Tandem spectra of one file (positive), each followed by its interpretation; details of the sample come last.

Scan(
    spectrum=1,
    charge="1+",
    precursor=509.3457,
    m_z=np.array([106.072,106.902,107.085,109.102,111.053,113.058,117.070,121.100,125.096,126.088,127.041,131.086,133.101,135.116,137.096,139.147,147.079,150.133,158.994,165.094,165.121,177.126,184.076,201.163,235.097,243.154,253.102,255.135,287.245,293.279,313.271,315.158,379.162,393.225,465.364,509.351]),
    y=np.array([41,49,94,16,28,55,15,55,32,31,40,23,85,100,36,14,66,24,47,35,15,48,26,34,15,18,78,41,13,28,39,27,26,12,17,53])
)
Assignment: Fragments with one fitting formula: 139.147 C10H19+, 137.096 C9H13O+, 135.116 C10H15+, 125.096 C8H13O+, 107.085 C8H11+. RT 15.3 min.

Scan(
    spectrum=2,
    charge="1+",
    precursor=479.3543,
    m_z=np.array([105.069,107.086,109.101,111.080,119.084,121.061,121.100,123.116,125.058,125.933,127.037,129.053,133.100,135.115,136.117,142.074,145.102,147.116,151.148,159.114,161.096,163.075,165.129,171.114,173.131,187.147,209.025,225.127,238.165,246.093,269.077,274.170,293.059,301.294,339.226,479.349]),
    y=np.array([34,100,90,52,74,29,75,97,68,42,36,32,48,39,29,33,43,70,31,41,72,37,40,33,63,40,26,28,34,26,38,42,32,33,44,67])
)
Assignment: Fragments with one fitting formula: 173.131 C13H17+, 151.148 C11H19+, 147.116 C11H15+, 123.116 C9H15+, 111.080 C7H11O+, 109.101 C8H13+, 107.086 C8H11+, 105.069 C8H9+. RT 15.3 min.

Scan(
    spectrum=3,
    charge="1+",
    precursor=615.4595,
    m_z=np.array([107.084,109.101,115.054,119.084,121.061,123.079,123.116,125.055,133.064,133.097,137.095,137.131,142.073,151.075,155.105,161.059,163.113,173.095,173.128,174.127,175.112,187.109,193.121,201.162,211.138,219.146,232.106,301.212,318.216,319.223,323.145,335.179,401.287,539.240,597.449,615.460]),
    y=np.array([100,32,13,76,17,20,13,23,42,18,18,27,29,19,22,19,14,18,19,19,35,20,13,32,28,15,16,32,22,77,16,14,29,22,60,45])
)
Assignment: Tentative composition C38H63O6+. RT 15.3 min.

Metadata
Sample origin: Oldenlandia diffusa
MS platform: 6545 Q-TOF LC/MS
Preparation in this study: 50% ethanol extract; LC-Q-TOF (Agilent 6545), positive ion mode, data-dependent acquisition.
Extract: 50% ethanol
Material: herbal medicine (traditional Chinese medicine) extract
Data set: TCM BHSSC 50% EtOH extract Positive ion data
MassIVE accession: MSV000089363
